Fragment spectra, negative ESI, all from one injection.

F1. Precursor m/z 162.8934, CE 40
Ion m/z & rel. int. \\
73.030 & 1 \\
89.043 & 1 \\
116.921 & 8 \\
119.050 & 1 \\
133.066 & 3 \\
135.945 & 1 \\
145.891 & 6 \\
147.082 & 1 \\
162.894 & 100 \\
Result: Formula: undetermined. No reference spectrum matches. The spectrum may be mixed. Eluted at 5.1 min.

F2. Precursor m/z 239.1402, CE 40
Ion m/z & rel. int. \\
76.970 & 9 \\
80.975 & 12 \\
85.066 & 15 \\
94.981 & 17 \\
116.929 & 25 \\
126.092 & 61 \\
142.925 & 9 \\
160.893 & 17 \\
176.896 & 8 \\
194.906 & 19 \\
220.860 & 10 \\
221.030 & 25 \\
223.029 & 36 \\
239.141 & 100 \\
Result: Formula: undetermined. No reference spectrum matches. The spectrum may be mixed. Eluted at 5.0 min.

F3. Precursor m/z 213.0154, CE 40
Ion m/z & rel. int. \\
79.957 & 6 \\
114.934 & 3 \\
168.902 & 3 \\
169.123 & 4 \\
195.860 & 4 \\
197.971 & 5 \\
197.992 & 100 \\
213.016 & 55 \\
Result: Likely formula C7H6N2O6 ([M-H]-, ion C7H5N2O6-). Class: Phenols. Estimated probability 0.88. Eluted at 5.0 min.

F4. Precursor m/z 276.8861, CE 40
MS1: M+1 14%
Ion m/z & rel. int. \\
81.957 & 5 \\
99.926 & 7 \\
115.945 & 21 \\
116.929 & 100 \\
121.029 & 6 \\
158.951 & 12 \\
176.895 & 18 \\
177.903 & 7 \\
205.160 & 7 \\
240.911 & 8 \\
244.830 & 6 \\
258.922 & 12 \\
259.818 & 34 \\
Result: Reads as inorganic or metal-containing ion. Estimated probability 0.80. Eluted at 5.1 min.

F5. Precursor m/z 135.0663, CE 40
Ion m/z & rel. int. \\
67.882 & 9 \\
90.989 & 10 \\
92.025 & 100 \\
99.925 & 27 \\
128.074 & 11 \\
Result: Ion formula probably C5H11O4-. The spectrum may be mixed. Eluted at 5.1 min.

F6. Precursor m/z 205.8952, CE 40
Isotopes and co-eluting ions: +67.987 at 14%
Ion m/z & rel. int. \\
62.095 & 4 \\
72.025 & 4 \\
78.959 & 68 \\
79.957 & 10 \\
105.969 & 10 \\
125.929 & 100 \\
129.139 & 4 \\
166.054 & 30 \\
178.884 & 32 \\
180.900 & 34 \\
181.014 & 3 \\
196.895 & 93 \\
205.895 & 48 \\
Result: Reads as inorganic or metal-containing ion. Estimated probability 0.80. Eluted at 5.0 min.

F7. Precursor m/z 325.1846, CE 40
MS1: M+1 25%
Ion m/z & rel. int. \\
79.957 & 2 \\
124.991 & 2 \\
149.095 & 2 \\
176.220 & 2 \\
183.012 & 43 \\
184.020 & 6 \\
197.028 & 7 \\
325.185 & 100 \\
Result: Tentatively 4-dodecan-6-ylbenzenesulfonic acid, CCCCCCC(CCCCC)c1ccc(S(=O)(=O)O)cc1 or a related isomer (C18H30O3S, [M-H]-). Class: Benzene and substituted derivatives. Estimated probability 0.52. Eluted at 5.1 min.
Ranked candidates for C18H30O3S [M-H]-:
4-dodecan-3-ylbenzenesulfonic acid, CCCCCCCCCC(CC)c1ccc(S(=O)(=O)O)cc1 30%
4-dodecan-2-ylbenzenesulfonic acid, CCCCCCCCCCC(C)c1ccc(S(=O)(=O)O)cc1 9%
4-dodecan-6-ylbenzenesulfonic acid, CCCCCCC(CCCCC)c1ccc(S(=O)(=O)O)cc1 3%
4-(4,6,8-trimethylnonan-3-yl)benzenesulfonic acid, CCC(c1ccc(S(=O)(=O)O)cc1)C(C)CC(C)CC(C)C 3%
not listed 55%
Peak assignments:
183.012 C8H7O3S- (C10H22 lost)
184.020 C8H8O3S-•
197.028 C9H9O3S- (C9H20 lost)
325.185 precursor

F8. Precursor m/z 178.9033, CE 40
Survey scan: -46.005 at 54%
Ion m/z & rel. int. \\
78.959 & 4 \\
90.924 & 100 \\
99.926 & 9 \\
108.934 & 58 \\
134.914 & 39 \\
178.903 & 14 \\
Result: Reads as inorganic or metal-containing ion. Estimated probability 0.80. Eluted at 5.0 min.

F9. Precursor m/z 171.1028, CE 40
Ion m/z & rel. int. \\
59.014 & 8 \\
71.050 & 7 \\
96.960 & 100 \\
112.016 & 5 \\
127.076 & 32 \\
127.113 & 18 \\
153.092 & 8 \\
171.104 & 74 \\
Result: Ion formula probably C9H15O3-. The spectrum may be mixed. Eluted at 5.0 min.

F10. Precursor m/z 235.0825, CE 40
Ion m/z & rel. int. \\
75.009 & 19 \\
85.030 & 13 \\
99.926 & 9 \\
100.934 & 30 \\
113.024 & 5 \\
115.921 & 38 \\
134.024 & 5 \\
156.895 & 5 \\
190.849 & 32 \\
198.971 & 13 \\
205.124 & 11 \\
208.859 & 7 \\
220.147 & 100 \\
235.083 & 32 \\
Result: Likely formula C9H16O7 ([M-H]-, ion C9H15O7-). Some main peaks are unassigned, so the spectrum may be mixed. The spectrum may be mixed. Eluted at 5.1 min.

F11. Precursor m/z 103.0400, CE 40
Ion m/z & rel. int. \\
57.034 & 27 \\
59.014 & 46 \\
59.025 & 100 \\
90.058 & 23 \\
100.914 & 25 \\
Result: The ion is C4H7O3-. Some main peaks are unassigned, so the spectrum may be mixed. The spectrum may be mixed. Eluted at 5.0 min.

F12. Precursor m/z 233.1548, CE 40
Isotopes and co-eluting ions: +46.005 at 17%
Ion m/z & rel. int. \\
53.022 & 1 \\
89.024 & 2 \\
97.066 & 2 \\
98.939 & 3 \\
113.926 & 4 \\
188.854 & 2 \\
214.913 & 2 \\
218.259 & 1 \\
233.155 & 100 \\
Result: Ion formula probably C15H21O2-. A better scan would help confirm this. Eluted at 5.1 min.

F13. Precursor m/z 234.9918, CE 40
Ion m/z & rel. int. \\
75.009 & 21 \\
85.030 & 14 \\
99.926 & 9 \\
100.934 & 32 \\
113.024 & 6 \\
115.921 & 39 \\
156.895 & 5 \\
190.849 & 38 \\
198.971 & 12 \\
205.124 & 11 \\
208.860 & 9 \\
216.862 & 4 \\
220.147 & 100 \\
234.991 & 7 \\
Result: Reads as metal adduct ion. Estimated probability 0.56. The spectrum may be mixed. Eluted at 5.0 min.

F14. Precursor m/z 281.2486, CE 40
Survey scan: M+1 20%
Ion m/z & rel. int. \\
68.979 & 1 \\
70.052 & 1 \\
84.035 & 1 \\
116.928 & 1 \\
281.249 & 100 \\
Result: Likely formula C18H34O2 ([M-H]-, ion C18H33O2-). Eluted at 5.1 min.

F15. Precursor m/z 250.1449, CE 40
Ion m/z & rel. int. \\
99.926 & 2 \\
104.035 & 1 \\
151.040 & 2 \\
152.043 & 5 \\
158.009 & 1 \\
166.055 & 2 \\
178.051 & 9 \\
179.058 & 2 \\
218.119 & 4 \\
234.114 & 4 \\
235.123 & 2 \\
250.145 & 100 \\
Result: Likely formula C14H21NO3 ([M-H]-, ion C14H20NO3-). Estimated probability 0.85. Eluted at 5.1 min.
Peak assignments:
104.035 C3H6NO3- (C11H14 lost)
151.040 C8H7O3- (C6H13N lost)
178.051 C9H8NO3- (C5H12 lost)
179.058 C9H9NO3-•
218.119 C13H16NO2- (CH4O lost)
234.114 C13H16NO3- (CH4 lost)
250.145 precursor

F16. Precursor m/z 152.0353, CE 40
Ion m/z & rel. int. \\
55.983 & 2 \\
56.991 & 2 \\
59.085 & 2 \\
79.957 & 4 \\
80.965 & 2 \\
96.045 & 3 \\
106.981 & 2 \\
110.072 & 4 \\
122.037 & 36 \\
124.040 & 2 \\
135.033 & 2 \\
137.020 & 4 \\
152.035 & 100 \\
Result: Ion formula probably C7H6NO3-. This spectrum alone may not be enough to confirm it. Eluted at 5.0 min.

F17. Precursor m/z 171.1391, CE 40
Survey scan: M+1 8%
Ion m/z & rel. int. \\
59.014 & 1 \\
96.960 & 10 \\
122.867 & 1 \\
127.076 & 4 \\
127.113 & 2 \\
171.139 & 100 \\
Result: Likely formula C10H20O2 ([M-H]-, ion C10H19O2-). Eluted at 5.1 min.

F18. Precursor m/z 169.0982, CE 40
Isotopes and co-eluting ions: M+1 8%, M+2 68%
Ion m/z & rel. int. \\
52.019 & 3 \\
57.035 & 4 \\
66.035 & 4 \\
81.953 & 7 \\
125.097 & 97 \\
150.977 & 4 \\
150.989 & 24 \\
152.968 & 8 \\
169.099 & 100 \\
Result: Ion formula probably C8H13N2O2-. Eluted at 5.0 min.

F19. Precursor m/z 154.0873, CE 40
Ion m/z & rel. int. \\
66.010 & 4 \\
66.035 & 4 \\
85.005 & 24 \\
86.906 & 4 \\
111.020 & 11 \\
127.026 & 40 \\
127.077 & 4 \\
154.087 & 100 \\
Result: Losses from the precursor: HCN to 127.077. Formula: undetermined. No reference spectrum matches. Eluted at 5.0 min.

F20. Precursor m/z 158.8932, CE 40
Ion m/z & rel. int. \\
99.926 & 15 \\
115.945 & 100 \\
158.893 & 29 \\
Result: Reads as inorganic or metal-containing ion. Estimated probability 0.80. The spectrum may be mixed. Eluted at 5.1 min.

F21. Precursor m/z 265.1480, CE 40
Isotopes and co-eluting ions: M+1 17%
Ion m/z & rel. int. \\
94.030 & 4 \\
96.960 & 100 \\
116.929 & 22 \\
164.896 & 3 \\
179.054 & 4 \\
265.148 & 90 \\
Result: Ion formula probably C12H25O4S-. This spectrum alone may not be enough to confirm it. Estimated probability 0.79. Eluted at 5.1 min.
Ranked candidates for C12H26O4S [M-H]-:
Dodecyl sulfate, CCCCCCCCCCCCOS(=O)(=O)O 40%
not listed 60%
Peak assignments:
96.960 HO4S- (C12H24 lost)
265.148 precursor

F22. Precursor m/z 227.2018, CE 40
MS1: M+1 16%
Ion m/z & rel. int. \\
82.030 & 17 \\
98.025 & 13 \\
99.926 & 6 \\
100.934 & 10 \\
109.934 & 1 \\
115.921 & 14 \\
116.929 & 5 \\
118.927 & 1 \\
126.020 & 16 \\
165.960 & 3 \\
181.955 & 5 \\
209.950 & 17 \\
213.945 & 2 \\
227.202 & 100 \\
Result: Likely formula C14H28O2 ([M-H]-, ion C14H27O2-). Eluted at 5.1 min.

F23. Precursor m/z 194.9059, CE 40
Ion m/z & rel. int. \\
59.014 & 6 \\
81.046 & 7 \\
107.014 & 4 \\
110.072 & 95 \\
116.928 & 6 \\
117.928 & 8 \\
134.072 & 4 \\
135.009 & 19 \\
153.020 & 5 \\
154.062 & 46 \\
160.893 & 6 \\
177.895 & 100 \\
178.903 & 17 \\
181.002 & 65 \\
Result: Formula: undetermined. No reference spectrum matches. Eluted at 5.0 min.

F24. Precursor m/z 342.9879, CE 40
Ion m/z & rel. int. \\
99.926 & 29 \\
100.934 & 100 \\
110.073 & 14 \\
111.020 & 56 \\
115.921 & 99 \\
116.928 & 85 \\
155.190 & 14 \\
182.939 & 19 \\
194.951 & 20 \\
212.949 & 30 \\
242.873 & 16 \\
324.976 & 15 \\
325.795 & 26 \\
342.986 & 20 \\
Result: Reads as inorganic or metal-containing ion. Estimated probability 0.80. Eluted at 5.0 min.

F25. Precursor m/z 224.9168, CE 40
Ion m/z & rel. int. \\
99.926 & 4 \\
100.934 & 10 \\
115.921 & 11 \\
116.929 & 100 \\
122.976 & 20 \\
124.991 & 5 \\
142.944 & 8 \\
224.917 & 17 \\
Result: Reads as inorganic or metal-containing ion. Estimated probability 0.80. Eluted at 5.1 min.

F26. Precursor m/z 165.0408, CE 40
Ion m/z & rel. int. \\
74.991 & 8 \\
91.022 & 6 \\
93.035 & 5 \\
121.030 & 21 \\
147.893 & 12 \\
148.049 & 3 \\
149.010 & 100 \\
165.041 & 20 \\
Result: Ion formula probably C5H9O6-. This spectrum alone may not be enough to confirm it. Estimated probability 0.58. The spectrum may be mixed. Eluted at 5.0 min.
Peak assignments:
149.010 C4H5O6- (CH4 lost)
165.041 precursor

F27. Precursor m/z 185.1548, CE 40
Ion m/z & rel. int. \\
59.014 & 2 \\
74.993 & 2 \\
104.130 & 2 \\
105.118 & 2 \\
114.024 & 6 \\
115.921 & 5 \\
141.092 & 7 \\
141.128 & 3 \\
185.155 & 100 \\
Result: Likely formula C11H22O2 ([M-H]-, ion C11H21O2-). Eluted at 5.0 min.

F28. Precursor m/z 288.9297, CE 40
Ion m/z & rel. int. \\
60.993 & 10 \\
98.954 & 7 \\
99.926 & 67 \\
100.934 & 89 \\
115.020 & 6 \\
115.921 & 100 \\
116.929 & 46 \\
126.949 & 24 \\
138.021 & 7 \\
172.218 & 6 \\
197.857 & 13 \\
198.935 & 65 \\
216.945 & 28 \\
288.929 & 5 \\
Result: Reads as inorganic or metal-containing ion. Estimated probability 0.80. Eluted at 5.1 min.

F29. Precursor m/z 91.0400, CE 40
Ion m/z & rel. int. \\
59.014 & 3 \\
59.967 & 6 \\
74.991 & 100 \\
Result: Ion formula probably C3H7O3-. Some main peaks are unassigned, so the spectrum may be mixed. The spectrum may be mixed. Eluted at 5.0 min.

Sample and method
Acquired on: Thermo Q Exactive HF-X Orbitrap
Method: negative ion data-dependent MS/MS
Run type: pooled QC
This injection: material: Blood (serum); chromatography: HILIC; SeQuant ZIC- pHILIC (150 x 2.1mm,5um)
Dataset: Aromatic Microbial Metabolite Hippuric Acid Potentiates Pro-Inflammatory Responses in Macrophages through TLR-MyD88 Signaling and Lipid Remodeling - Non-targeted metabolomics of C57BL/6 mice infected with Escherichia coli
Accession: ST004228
